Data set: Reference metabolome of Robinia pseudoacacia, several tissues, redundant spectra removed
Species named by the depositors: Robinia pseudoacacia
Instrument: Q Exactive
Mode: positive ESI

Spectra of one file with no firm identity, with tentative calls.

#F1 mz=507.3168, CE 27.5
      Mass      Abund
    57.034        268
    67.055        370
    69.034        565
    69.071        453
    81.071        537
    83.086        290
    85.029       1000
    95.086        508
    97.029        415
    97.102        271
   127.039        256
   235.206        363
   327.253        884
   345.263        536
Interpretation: Best ion formula, uncertain: C25H47O10+. Confidence 0.77.
Annotated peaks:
- 57.034 C3H5O+
- 67.055 C5H7+
- 69.034 C4H5O+
- 69.071 C5H9+
- 81.071 C6H9+
- 83.086 C6H11+
- 85.029 C4H5O2+
- 95.086 C7H11+
- 97.029 C5H5O2+
- 97.102 C7H13+
- 127.039 C6H7O3+
- 235.206 C16H27O+
- 327.253 C19H35O4+
- 345.263 C19H37O5+

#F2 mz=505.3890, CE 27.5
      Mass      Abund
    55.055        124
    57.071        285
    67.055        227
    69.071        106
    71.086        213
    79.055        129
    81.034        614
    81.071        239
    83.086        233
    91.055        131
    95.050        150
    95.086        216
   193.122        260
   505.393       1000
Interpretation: Small ions: 95.086 C7H11+, 95.050 C6H7O+, 91.055 C7H7+, 83.086 C6H11+, 81.034 C5H5O+. No formula scored well. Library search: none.

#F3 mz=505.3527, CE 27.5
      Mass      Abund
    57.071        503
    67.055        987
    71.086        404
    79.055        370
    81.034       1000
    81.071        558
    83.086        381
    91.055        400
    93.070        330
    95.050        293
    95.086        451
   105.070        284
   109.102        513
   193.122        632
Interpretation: Best ion formula, uncertain: C28H50NaO6+.
Annotated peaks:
- 57.071 C4H9+
- 67.055 C5H7+
- 71.086 C5H11+
- 79.055 C6H7+
- 81.034 C5H5O+
- 81.071 C6H9+
- 83.086 C6H11+
- 91.055 C7H7+
- 93.070 C7H9+
- 95.050 C6H7O+
- 95.086 C7H11+
- 105.070 C8H9+
- 109.102 C8H13+
- 193.122 C12H17O2+

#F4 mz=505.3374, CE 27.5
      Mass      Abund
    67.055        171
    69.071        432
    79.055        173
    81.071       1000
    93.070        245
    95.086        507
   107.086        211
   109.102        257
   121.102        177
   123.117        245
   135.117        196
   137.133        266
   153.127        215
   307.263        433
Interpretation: Candidate ion formulas, none certain: C26H49O9+, score 0.74. If right, neutral C26H48O9, [M+H]+. Under C26H49O9+: assigned ions: 307.263 C20H35O2+, 153.127 C10H17O+, 137.133 C10H17+, 135.117 C10H15+, 123.117 C9H15+, 121.102 C9H13+, 109.102 C8H13+, 107.086 C8H11+, 95.086 C7H11+, 93.070 C7H9+, 81.071 C6H9+, 79.055 C6H7+, 69.071 C5H9+, 67.055 C5H7+. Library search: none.

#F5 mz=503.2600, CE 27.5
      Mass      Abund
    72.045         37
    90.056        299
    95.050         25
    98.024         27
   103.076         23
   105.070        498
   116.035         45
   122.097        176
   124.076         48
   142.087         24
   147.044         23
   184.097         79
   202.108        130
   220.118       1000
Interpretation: Candidate ion formulas, none certain: C23H39N2O10+, score 0.71. Under C23H39N2O10+: main product ions: 220.118 C9H18NO5+, 202.108 C9H16NO4+, 184.097 C9H14NO3+, 124.076 C7H10NO+, 122.097 C8H12N+, 116.035 C4H6NO3+, 105.070 C8H9+, 90.056 C3H8NO2+. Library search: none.

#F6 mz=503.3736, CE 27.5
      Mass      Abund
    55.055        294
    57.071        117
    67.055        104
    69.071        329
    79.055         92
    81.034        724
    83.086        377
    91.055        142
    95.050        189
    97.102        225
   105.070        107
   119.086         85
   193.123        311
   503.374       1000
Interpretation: Best ion formula, uncertain: C31H51O5+. Confidence 0.90.
Annotated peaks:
- 55.055 C4H7+
- 57.071 C4H9+
- 67.055 C5H7+
- 69.071 C5H9+
- 79.055 C6H7+
- 81.034 C5H5O+
- 83.086 C6H11+
- 91.055 C7H7+
- 95.050 C6H7O+
- 97.102 C7H13+
- 105.070 C8H9+
- 119.086 C9H11+
- 193.123 C12H17O2+
- 503.374 precursor

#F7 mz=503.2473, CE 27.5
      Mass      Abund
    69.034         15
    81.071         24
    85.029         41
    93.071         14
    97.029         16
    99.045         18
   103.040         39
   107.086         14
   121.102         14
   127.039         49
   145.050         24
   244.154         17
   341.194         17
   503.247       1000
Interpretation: Precursor loses C6H10O5 to 341.194. Small ions: 145.050 C6H9O4+, 127.039 C6H7O3+, 121.102 C9H13+, 107.086 C8H11+, 103.040 C4H7O3+, 99.045 C5H7O2+, 97.029 C5H5O2+, 93.071 C7H9+, 85.029 C4H5O2+. No formula scored well. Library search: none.

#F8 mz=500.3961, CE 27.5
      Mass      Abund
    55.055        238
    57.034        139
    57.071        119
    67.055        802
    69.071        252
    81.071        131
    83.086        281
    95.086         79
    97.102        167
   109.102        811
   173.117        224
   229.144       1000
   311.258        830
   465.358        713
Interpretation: C28H54NO6+; most likely C28H50O6 as [M+NH4]+. No structure assigned. Likely class: Glycerolipids. Confidence 0.97.
Annotated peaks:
- 55.055 C4H7+
- 57.034 C3H5O+
- 57.071 C4H9+
- 67.055 C5H7+
- 69.071 C5H9+
- 81.071 C6H9+
- 83.086 C6H11+
- 95.086 C7H11+
- 97.102 C7H13+
- 109.102 C8H13+
- 173.117 C9H17O3+
- 229.144 C12H21O4+
- 311.258 C19H35O3+
- 465.358 C28H49O5+ (H2O + NH3 lost)

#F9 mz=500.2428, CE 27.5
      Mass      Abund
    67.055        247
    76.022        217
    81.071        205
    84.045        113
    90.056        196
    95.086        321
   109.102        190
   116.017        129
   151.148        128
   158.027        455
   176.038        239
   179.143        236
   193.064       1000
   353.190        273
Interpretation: Small ions: 151.148 C11H19+, 109.102 C8H13+, 95.086 C7H11+, 90.056 C3H8NO2+. Candidate ion formulas, none certain: C23H38N3O7S+, score 0.47. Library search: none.

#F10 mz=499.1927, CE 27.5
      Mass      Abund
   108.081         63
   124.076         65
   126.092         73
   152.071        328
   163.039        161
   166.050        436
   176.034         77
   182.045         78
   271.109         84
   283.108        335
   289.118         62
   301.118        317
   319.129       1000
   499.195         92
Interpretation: C22H31N2O11+; most likely C22H30N2O11 as [M+H]+. No structure assigned. Confidence 0.82.
Annotated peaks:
- 108.081 C7H10N+
- 124.076 C7H10NO+
- 126.092 C7H12NO+
- 152.071 C8H10NO2+
- 163.039 C9H7O3+
- 166.050 C8H8NO3+
- 176.034 C9H6NO3+
- 182.045 C8H8NO4+
- 271.109 C15H15N2O3+
- 289.118 C15H17N2O4+
- 301.118 C16H17N2O4+
- 319.129 C16H19N2O5+
- 499.195 precursor

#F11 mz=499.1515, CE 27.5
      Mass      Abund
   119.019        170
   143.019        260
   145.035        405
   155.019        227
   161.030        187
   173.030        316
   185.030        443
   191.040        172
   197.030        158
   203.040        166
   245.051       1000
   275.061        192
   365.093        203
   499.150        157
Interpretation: Candidate ion formulas, none certain: C23H28N2NaO7S+, score 0.09. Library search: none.

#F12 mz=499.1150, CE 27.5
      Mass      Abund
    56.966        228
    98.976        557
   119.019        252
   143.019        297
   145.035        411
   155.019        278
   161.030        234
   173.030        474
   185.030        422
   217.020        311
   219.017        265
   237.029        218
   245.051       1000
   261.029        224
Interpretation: No formula scored well. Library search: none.

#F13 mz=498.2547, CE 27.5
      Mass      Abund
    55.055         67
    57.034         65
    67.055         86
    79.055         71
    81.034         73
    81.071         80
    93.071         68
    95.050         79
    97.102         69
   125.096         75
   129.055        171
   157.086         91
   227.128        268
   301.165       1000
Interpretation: C21H40NO12+; most likely C21H36O12 as [M+NH4]+. No structure assigned. Confidence 0.81.
Annotated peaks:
- 55.055 C4H7+
- 57.034 C3H5O+
- 67.055 C5H7+
- 79.055 C6H7+
- 81.034 C5H5O+
- 81.071 C6H9+
- 93.071 C7H9+
- 95.050 C6H7O+
- 97.102 C7H13+
- 125.096 C8H13O+
- 129.055 C6H9O3+
- 157.086 C8H13O3+
- 227.128 C12H19O4+
- 301.165 C15H25O6+

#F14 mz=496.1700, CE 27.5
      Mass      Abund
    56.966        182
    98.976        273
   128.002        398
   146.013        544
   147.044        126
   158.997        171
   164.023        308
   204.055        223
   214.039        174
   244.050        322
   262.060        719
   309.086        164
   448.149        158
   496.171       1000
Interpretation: Candidate ion formulas, none certain: C16H36NO12P2+, score 0.11. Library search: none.

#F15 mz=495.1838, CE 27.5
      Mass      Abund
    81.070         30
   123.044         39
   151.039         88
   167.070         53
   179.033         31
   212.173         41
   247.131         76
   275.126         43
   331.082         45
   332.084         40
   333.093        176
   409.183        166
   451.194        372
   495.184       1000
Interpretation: Best ion formula, uncertain: C22H32NaO11+. Confidence 0.88.
Annotated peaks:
- 81.070 C6H9+
- 123.044 C7H7O2+
- 151.039 C8H7O3+
- 167.070 C9H11O3+
- 247.131 C13H20NaO3+
- 275.126 C14H20NaO4+
- 409.183 C19H30NaO8+ (C3H2O3 lost)
- 451.194 C21H32NaO9+ (CO2 lost)
- 495.184 precursor
